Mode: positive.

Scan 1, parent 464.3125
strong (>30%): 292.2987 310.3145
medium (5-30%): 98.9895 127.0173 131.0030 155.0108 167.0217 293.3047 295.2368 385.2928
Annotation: The ion is C23H47NO6P+. This scan alone may not settle the call. (p = 0.96). It comes off at 409 s.
Peaks:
  155.0108 C3H8O5P+
  292.2987 C20H38N+ loss of C3H9O6P

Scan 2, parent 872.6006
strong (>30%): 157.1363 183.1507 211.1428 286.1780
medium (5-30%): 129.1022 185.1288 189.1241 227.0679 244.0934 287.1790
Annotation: Low-mass fragments fit 129.1022 C6H13N2O+. It comes off at 223 s.

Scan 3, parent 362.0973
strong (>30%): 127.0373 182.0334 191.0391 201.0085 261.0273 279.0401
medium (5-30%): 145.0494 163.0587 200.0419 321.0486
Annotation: Precursor loses C6H12O6 to 182.0334. It comes off at 22 s.

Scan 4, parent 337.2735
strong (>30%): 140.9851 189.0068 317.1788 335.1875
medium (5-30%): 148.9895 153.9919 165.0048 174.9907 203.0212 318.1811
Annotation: Tentative composition C21H37O3+. This scan alone may not settle the call. Some main peaks are unassigned, so the spectrum may be mixed. It comes off at 461 s.

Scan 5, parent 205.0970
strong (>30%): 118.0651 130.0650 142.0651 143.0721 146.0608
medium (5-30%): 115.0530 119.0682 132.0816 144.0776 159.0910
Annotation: Ion C11H13N2O2+, likely [M+H]+ of C11H12N2O2; structure open. This scan alone may not settle the call. (p = 0.92). It comes off at 53 s.
Peaks:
  118.0651 C8H8N+ loss of C3H5NO2
  130.0650 C9H8N+ loss of C2H5NO2
  142.0651 C10H8N+ loss of CH5NO2
  143.0721 C10H9N+•
  146.0608 C9H8NO+ loss of C2H5NO
  159.0910 C10H11N2+ loss of CH2O2
Structure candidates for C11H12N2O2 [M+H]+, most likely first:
  0.30 Tryptophan, NC(Cc1c[nH]c2ccccc12)C(=O)O
  0.70 something else

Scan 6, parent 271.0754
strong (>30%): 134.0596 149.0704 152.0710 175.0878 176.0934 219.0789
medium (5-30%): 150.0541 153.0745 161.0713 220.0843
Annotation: Tentatively Cc1ncc(CO)c(C2NC(C(=O)O)CS2)c1O (C11H14N2O4S, [M+H]+). (p = 0.53). It comes off at 27 s.
Peaks:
  134.0596 C8H8NO+ loss of C3H7NO3S
  149.0704 C8H9N2O+ loss of C3H6O3S
  150.0541 C8H8NO2+ loss of C3H7NO2S
  152.0710 C8H10NO2+ loss of C3H5NO2S
  161.0713 C9H9N2O+ loss of C2H6O3S
  176.0934 C10H12N2O+•
Structure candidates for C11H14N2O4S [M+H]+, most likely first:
  0.53 Cc1ncc(CO)c(C2NC(C(=O)O)CS2)c1O
  0.07 Cc1ncc(CO)c(C=NC(CS)C(=O)O)c1O (in silico)
  0.40 something else

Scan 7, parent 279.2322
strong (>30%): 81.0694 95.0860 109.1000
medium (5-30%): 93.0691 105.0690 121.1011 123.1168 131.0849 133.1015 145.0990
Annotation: Probably FA 18:3, C18H30O2, as [M+H]+. (p = 0.81). It comes off at 462 s.
Peaks:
  81.0694 C6H9+ loss of C12H22O2
  93.0691 C7H9+ loss of C11H22O2
  95.0860 C7H11+ loss of C11H20O2
  105.0690 C8H9+ loss of C10H22O2
  109.1000 C8H13+ loss of C10H18O2
  121.1011 C9H13+ loss of C9H18O2
  123.1168 C9H15+ loss of C9H16O2
  131.0849 C10H11+ loss of C8H20O2
  133.1015 C10H13+ loss of C8H18O2

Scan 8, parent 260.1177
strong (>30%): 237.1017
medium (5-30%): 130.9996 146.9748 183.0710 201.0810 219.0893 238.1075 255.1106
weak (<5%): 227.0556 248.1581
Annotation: Likely metal adduct ion. (p = 0.73). It comes off at 308 s.

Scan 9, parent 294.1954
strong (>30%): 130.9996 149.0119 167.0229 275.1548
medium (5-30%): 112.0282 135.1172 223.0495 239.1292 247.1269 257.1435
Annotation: Low-mass fragments fit 135.1172 C10H15+. It comes off at 381 s.

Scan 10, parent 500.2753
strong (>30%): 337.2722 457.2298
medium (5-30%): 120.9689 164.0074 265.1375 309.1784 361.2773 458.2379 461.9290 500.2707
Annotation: Tentative composition C23H44NNaO7P+. Class: Glycerophospholipids. (p = 0.66). It comes off at 372 s.
Peaks:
  120.9689 C2H2O4P+
  164.0074 C2H8NNaO4P+
  457.2298 C21H39NaO7P+ loss of C2H5N
  500.2707 precursor

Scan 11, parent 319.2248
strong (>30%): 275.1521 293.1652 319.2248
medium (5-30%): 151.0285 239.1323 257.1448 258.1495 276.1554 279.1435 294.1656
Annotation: Tentative composition C18H32NaO3+. This ion alone may not settle the call. Some main peaks are unassigned, so the spectrum may be mixed. It comes off at 418 s.

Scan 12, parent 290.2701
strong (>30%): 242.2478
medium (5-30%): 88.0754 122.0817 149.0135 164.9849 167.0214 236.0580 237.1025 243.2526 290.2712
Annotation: Ion C16H36NO3+, likely [M+H]+ of C16H35NO3; structure open. This scan alone may not settle the call. (p = 0.73). It comes off at 324 s.
Peaks:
  88.0754 C4H10NO+
  122.0817 C4H12NO3+ loss of C12H24
  242.2478 C15H32NO+ loss of CH4O2
  290.2712 precursor

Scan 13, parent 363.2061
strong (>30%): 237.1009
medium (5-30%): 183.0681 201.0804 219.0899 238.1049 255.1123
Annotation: Candidate ion formulas, none certain: C23H27N2O2+ (61% of fragment height); C15H31N4O4S+ (84% of fragment height). If right, neutral C23H26N2O2, [M+H]+. Under C23H27N2O2+: fragments: 255.1123 C15H15N2O2+, 237.1009 C15H13N2O+. It comes off at 309 s.

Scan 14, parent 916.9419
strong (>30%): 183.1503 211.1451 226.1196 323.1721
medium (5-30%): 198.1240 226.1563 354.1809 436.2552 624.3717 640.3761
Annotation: Unassigned. It comes off at 306 s.

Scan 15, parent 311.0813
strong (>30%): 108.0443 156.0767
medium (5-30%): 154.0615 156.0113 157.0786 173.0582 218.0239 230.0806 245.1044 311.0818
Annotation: [M+H]+ of C12H14N4O4S, probably Sulfadimethoxine, COc1cc(NS(=O)(=O)c2ccc(N)cc2)nc(OC)n1. Class: Benzene and substituted derivatives. (p = 0.78). It comes off at 233 s.
Peaks:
  108.0443 C6H6NO+
  154.0615 C6H8N3O2+ (*Nc1cc(OC)nc(OC)n1)
  156.0113 C6H6NO2S+ (*S(=O)(=O)c1ccc(N)cc1)
  156.0767 C6H10N3O2+ (*Nc1cc(OC)nc(OC)n1)
  173.0582 C9H7N3O+•
  311.0818 precursor
Structure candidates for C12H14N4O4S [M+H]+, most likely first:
  0.78 Sulfadimethoxine, COc1cc(NS(=O)(=O)c2ccc(N)cc2)nc(OC)n1
  0.09 sulphamoprine, COc1cc(OC)nc(NS(=O)(=O)c2ccc(N)cc2)n1
  0.05 Sulfadoxine, COc1ncnc(NS(=O)(=O)c2ccc(N)cc2)c1OC
  0.08 something else

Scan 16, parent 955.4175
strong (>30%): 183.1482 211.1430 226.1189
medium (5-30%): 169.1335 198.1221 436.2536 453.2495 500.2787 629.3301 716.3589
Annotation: Tentatively Deltorphin, CSCCC(NC(=O)C(N)Cc1ccc(O)cc1)C(=O)NC(Cc1ccccc1)C(=O)NC(Cc1cnc[nH]1)C(=O)NC(CC(C)C)C(=O)NC(CCSC)C(=O)NC(CC(=O)O)C(N)=O or a related isomer (C44H62N10O10S2, [M+H]+). (p = 0.54). It comes off at 300 s.
Peaks:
  169.1335 C9H17N2O+
  183.1482 C10H19N2O+
  198.1221 C7H14N6O+•
  211.1430 C11H19N2O2+
Structure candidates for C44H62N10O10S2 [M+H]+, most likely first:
  0.54 Deltorphin, CSCCC(NC(=O)C(N)Cc1ccc(O)cc1)C(=O)NC(Cc1ccccc1)C(=O)NC(Cc1cnc[nH]1)C(=O)NC(CC(C)C)C(=O)NC(CCSC)C(=O)NC(CC(=O)O)C(N)=O
  0.46 something else

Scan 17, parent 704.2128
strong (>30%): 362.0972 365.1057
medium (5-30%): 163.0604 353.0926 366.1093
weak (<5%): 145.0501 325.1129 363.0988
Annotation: Candidate ion formulas, none certain: C24H44NNaO19P+ (100% of fragment height). It comes off at 24 s.

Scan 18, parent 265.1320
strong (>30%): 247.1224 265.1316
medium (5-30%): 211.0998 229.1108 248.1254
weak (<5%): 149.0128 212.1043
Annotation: Tentative composition C17H17N2O+. This scan alone may not settle the call. (p = 0.69). It comes off at 367 s.
Peaks:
  211.0998 C14H13NO+•
  247.1224 C17H15N2+ loss of H2O
  265.1316 precursor

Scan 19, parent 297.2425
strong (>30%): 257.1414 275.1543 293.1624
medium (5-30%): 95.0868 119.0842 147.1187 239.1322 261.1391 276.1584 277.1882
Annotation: Tentative composition C18H33O3+. This scan alone may not settle the call. Some main peaks are unassigned, so the spectrum may be mixed. It comes off at 419 s.

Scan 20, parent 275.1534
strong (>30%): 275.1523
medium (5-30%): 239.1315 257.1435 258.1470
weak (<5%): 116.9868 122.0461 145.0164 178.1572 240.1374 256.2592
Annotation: Precursor loses H2O to 257.1435, 2 H2O to 239.1315. It comes off at 423 s.

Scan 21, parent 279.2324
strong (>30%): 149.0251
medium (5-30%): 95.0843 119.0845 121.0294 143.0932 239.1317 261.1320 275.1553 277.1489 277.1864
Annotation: Tentative composition C18H31O2+. This scan alone may not settle the call. Some main peaks are unassigned, so the spectrum may be mixed. It comes off at 419 s.

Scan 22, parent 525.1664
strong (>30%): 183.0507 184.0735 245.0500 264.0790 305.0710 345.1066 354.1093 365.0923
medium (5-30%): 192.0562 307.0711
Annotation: Not annotated. It comes off at 15 s.

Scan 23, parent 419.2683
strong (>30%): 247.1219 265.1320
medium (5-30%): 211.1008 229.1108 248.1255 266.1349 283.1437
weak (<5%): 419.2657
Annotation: Candidate ion formulas, none certain: C19H39N4O4S+ (86% of fragment height). It comes off at 367 s.

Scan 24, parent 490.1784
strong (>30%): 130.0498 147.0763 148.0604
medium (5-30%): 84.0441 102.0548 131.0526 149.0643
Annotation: Probably not a sample metabolite as such: magnesium adduct ion, MgC17H30N4O11+. (p = 0.56). It comes off at 16 s.

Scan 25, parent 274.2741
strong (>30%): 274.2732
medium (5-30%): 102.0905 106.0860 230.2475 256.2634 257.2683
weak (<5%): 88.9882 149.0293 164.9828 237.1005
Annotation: Ion C16H36NO2+, likely [M+H]+ of C16H35NO2; structure open. This scan alone may not settle the call. (p = 0.77). It comes off at 319 s.
Peaks:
  102.0905 C5H12NO+ loss of C11H24O
  106.0860 C4H12NO2+ loss of C12H24
  230.2475 C14H32NO+ loss of C2H4O
  256.2634 C16H34NO+ loss of H2O
  274.2732 precursor
Structure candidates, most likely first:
  0.14 Palmitic acid, CCCCCCCCCCCCCCCC(=O)O as [M+NH4]+
  0.05 Lauryldiethanolamine, CCCCCCCCCCCCN(CCO)CCO as [M+H]+
  0.81 something else

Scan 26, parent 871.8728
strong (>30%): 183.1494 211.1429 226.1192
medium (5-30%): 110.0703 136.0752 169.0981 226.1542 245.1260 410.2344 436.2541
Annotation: Low-mass fragments fit 110.0703 C5H8N3+. It comes off at 307 s.

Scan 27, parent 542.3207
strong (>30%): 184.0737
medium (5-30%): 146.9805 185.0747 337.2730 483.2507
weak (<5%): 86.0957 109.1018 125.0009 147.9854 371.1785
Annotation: Tentative composition C26H50NNaO7P+. Class: Glycerophospholipids. (p = 0.87). It comes off at 375 s.
Peaks:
  86.0957 C5H12N+
  337.2730 C21H37O3+

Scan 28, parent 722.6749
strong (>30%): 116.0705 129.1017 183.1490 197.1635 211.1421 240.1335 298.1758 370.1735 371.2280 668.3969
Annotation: Low-mass fragments fit 116.0705 C5H10NO2+. It comes off at 203 s.

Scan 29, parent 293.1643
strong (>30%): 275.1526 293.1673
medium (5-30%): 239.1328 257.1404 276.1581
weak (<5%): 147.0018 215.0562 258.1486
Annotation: Precursor loses H2O to 275.1526. Candidate ion formulas, none certain: C19H21N2O+ (24% of fragment height). If right, neutral C19H20N2O, [M+H]+. It comes off at 422 s.

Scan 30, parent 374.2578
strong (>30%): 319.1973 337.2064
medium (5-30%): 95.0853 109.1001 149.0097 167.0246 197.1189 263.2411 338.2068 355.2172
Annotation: Low-mass fragments fit 109.1001 C8H13+, 95.0853 C7H11+. It comes off at 459 s.

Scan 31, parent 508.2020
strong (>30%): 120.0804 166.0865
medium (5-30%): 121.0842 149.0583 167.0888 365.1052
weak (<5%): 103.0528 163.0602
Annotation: Low-mass fragments fit 166.0865 C9H12NO2+, 120.0804 C8H10N+. It comes off at 31 s.

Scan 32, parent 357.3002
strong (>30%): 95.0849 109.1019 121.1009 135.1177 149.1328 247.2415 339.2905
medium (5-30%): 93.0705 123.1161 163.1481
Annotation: The ion is C21H41O4+. Class: Glycerolipids. (p = 1.00). It comes off at 487 s.
Peaks:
  93.0705 C7H9+
  95.0849 C7H11+
  109.1019 C8H13+
  121.1009 C9H13+
  123.1161 C9H15+
  149.1328 C11H17+
  163.1481 C12H19+ loss of C9H22O4
  247.2415 C18H31+ loss of C3H10O4
  339.2905 C21H39O3+ loss of H2O

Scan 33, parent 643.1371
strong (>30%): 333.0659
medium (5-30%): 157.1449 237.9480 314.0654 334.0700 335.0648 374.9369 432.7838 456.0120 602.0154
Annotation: Tentative composition C24H28N8NaO8S2+. (p = 0.79). It comes off at 233 s.
Peaks:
  157.1449 C7H17N4+

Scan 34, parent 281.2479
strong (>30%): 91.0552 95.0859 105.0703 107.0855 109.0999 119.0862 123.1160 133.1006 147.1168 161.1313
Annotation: The ion is C18H33O2+. This scan alone may not settle the call. (p = 0.98). It comes off at 485 s.
Peaks:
  95.0859 C7H11+ loss of C11H22O2
  105.0703 C8H9+ loss of C10H24O2
  107.0855 C8H11+ loss of C10H22O2
  119.0862 C9H11+ loss of C9H22O2
  123.1160 C9H15+ loss of C9H18O2
  133.1006 C10H13+ loss of C8H20O2
  147.1168 C11H15+ loss of C7H18O2

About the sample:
Organism or sample type: Homo sapiens
Acquired on: maXis
Extract: methanol-water (4:1)
Clinical group: healthy
Material: breast milk
Method: positive ESI, C18 RP-UPLC, maXis Impact, 10 uL injection
